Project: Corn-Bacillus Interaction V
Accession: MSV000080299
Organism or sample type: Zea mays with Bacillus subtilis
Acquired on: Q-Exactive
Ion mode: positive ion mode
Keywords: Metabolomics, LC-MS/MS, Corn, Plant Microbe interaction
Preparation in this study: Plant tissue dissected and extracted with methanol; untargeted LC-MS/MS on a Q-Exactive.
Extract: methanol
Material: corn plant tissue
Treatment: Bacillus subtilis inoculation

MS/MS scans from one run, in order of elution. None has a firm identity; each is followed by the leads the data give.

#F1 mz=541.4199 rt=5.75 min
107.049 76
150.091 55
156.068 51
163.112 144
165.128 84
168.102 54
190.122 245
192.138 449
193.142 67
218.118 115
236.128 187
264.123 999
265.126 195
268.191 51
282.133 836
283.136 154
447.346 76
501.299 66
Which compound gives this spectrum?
Low-mass fragments fit 165.128 C11H17O+, 163.112 C11H15O+, 150.091 C9H12NO+, 107.049 C7H7O+. No confident formula. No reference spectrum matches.

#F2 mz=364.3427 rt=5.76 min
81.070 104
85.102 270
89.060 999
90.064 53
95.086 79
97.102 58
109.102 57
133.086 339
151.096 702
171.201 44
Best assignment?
[M+NH4]+ of C20H42O4; a weak lead is 2-[2-(2-tetradecoxyethoxy)ethoxy]ethanol, CCCCCCCCCCCCCCOCCOCCOCCO or something close to it. Likely class: Organooxygen compounds. Confidence 0.59.
Peaks: 81.070 C6H9+; 85.102 C6H13+; 95.086 C7H11+; 97.102 C7H13+; 109.102 C8H13+; 151.096 C6H15O4+
Structure candidates for C20H42O4 [M+NH4]+, most likely first: 2-[2-(2-tetradecoxyethoxy)ethoxy]ethanol, CCCCCCCCCCCCCCOCCOCCOCCO, p=0.59; not listed, p=0.41

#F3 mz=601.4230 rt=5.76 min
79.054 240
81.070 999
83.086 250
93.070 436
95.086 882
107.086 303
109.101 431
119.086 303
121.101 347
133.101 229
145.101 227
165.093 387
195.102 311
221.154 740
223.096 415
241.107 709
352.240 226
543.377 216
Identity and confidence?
Ion formula probably C40H57O4+. A better scan would help confirm this. Confidence 0.79.
Peaks: 79.054 C6H7+; 81.070 C6H9+; 83.086 C6H11+; 93.070 C7H9+; 95.086 C7H11+; 107.086 C8H11+; 109.101 C8H13+; 119.086 C9H11+; 121.101 C9H13+; 133.101 C10H13+; 145.101 C11H13+; 195.102 C11H15O3+; 221.154 C14H21O2+; 223.096 C12H15O4+; 352.240 C24H32O2+•

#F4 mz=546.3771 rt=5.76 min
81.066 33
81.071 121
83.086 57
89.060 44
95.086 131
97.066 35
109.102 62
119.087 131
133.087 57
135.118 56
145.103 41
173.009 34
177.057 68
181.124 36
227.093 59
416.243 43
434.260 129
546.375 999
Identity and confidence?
Low-mass fragments fit 173.009 C6H5O6+, 89.060 C4H9O2+, 83.086 C6H11+. No confident formula. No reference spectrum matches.

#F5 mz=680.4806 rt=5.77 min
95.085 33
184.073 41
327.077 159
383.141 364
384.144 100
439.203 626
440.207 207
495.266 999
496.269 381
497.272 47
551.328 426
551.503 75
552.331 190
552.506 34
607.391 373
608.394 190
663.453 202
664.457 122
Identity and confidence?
Likely Tris(2,4-di-tert-butylphenyl)phosphate, CC(C)(C)c1ccc(OP(=O)(Oc2ccc(C(C)(C)C)cc2C(C)(C)C)Oc2ccc(C(C)(C)C)cc2C(C)(C)C)c(C(C)(C)C)c1 (C42H63O4P, [M+NH4]+). Confidence 0.85.
Peaks: 184.073 C5H15NO4P+; 327.077 C18H16O4P+; 383.141 C22H24O4P+; 439.203 C26H32O4P+; 495.266 C30H40O4P+; 551.328 C34H48O4P+; 607.391 C38H56O4P+; 663.453 C42H64O4P+
Structure candidates for C42H63O4P [M+NH4]+, most likely first: Tris(2,4-di-tert-butylphenyl)phosphate, CC(C)(C)c1ccc(OP(=O)(Oc2ccc(C(C)(C)C)cc2C(C)(C)C)Oc2ccc(C(C)(C)C)cc2C(C)(C)C)c(C(C)(C)C)c1, p=0.85; not listed, p=0.15

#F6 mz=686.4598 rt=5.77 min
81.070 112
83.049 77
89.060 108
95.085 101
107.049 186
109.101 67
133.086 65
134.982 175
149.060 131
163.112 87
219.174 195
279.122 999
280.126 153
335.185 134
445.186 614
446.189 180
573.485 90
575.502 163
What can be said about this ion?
Ion formula probably C40H64NO8+. Confidence 0.67.
Peaks: 81.070 C6H9+; 83.049 C5H7O+; 95.085 C7H11+; 107.049 C7H7O+; 109.101 C8H13+; 149.060 C9H9O2+; 163.112 C11H15O+; 219.174 C15H23O+; 279.122 C15H19O5+; 335.185 C19H27O5+; 445.186 C24H29O8+
Structure candidates for C40H60O8 [M+NH4]+, most likely first: CC(C)(C)c1cc(CCC(=O)OCC2(COC(=O)CCc3cc(C(C)(C)C)c(O)c(C(C)(C)C)c3)COCOC2)cc(C(C)(C)C)c1O (in silico), p=0.15; not listed, p=0.85

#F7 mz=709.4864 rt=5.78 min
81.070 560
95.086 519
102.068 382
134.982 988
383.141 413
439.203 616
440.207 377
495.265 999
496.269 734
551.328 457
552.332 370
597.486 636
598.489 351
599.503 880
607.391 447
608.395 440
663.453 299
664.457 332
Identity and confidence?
Low-mass fragments fit 95.086 C7H11+, 81.070 C6H9+. No confident formula. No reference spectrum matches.

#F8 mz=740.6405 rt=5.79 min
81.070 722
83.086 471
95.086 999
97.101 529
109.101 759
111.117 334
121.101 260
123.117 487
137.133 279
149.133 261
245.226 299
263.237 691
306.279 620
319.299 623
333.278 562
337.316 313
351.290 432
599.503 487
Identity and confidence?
Ion formula probably C44H86NO7+. Confidence 0.63.
Peaks: 81.070 C6H9+; 83.086 C6H11+; 95.086 C7H11+; 97.101 C7H13+; 109.101 C8H13+; 111.117 C8H15+; 121.101 C9H13+; 123.117 C9H15+; 137.133 C10H17+; 149.133 C11H17+; 245.226 C18H29+; 263.237 C18H31O+; 306.279 C20H36NO+; 319.299 C22H39O+; 333.278 C22H37O2+; 351.290 C22H39O3+

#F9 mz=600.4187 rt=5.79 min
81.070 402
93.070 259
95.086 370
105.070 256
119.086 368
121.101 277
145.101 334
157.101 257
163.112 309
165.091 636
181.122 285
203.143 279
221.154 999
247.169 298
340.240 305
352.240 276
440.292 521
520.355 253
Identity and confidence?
Low-mass fragments fit 163.112 C11H15O+, 157.101 C12H13+, 145.101 C11H13+, 121.101 C9H13+, 119.086 C9H11+, 105.070 C8H9+, 95.086 C7H11+, 93.070 C7H9+, 81.070 C6H9+. Tentative formulas, best first: C36H59NO4P+ 0.08. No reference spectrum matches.

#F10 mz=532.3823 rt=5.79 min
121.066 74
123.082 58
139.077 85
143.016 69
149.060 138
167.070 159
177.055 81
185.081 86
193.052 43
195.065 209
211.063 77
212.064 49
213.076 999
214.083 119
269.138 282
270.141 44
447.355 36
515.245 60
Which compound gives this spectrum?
Ion formula probably C26H55NNaO8+. Another ion of the same compound would help confirm this. Confidence 0.74.
Peaks: 149.060 C9H9O2+; 167.070 C9H11O3+; 177.055 C10H9O3+; 185.081 C9H13O4+; 195.065 C10H11O4+; 213.076 C10H13O5+; 214.083 C10H14O5+•; 269.138 C14H21O5+

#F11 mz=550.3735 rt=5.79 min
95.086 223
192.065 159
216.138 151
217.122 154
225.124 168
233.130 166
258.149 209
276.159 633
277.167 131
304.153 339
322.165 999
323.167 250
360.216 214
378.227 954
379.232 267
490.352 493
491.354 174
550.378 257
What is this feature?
Ion formula probably C31H52NO7+. Confidence 0.82.
Peaks: 95.086 C7H11+; 192.065 C10H10NO3+; 216.138 C14H18NO+; 217.122 C14H17O2+; 258.149 C16H20NO2+; 276.159 C16H22NO3+; 277.167 C16H23NO3+•; 304.153 C17H22NO4+; 322.165 C17H24NO5+; 360.216 C21H30NO4+; 378.227 C21H32NO5+; 490.352 C29H48NO5+; 550.378 C31H52NO7+ (precursor)

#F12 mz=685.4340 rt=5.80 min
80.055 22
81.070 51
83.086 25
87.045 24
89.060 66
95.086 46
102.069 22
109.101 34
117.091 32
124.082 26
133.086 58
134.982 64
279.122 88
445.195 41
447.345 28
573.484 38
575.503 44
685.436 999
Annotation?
Ion formula probably C42H63NaO4P+. Another ion of the same compound would help confirm this.

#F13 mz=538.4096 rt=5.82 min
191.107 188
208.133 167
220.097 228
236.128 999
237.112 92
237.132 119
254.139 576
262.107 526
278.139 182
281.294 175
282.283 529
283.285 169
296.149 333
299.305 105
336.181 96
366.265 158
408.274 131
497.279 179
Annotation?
The ion is C31H56NO6+. A better scan would help confirm this. Confidence 0.93.
Peaks: 191.107 C12H15O2+; 208.133 C12H18NO2+; 220.097 C12H14NO3+; 236.128 C13H18NO3+; 237.112 C13H17O4+; 254.139 C13H20NO4+; 262.107 C14H16NO4+; 278.139 C15H20NO4+; 296.149 C15H22NO5+; 366.265 C21H36NO4+; 408.274 C23H38NO5+

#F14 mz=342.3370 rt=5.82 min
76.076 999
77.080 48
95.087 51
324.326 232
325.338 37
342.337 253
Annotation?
[M+H]+ of C21H43NO2; a weak lead is N-(2-hydroxypropyl)octadecanamide, CCCCCCCCCCCCCCCCCC(=O)NCC(C)O or something close to it. Likely class: Fatty Acyls. Confidence 0.58.
Peaks: 76.076 C3H10NO+; 95.087 C7H11+; 324.326 C21H42NO+; 342.337 C21H44NO2+ (precursor)
Structure candidates for C21H43NO2 [M+H]+, most likely first: N-(2-hydroxypropyl)octadecanamide, CCCCCCCCCCCCCCCCCC(=O)NCC(C)O, p=0.58; not listed, p=0.42

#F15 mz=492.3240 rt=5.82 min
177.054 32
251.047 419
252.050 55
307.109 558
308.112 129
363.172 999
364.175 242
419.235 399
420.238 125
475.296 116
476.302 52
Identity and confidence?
Tentatively bis(2,4-ditert-butylphenyl) hydrogen phosphate, CC(C)(C)c1ccc(OP(=O)(O)Oc2ccc(C(C)(C)C)cc2C(C)(C)C)c(C(C)(C)C)c1 (C28H43O4P, [M+NH4]+). Likely class: Organic phosphoric acids and derivatives. Confidence 0.63.
Peaks: 251.047 C12H12O4P+; 307.109 C16H20O4P+; 363.172 C20H28O4P+; 419.235 C24H36O4P+; 475.296 C28H44O4P+
Structure candidates for C28H43O4P [M+NH4]+, most likely first: bis(2,4-ditert-butylphenyl) hydrogen phosphate, CC(C)(C)c1ccc(OP(=O)(O)Oc2ccc(C(C)(C)C)cc2C(C)(C)C)c(C(C)(C)C)c1, p=0.63; bis(2,6-ditert-butylphenyl) hydrogen phosphate, CC(C)(C)c1cccc(C(C)(C)C)c1OP(=O)(O)Oc1c(C(C)(C)C)cccc1C(C)(C)C, p=0.04; bis(3,5-ditert-butylphenyl) hydrogen phosphate, CC(C)(C)c1cc(OP(=O)(O)Oc2cc(C(C)(C)C)cc(C(C)(C)C)c2)cc(C(C)(C)C)c1, p=0.03; not listed, p=0.30
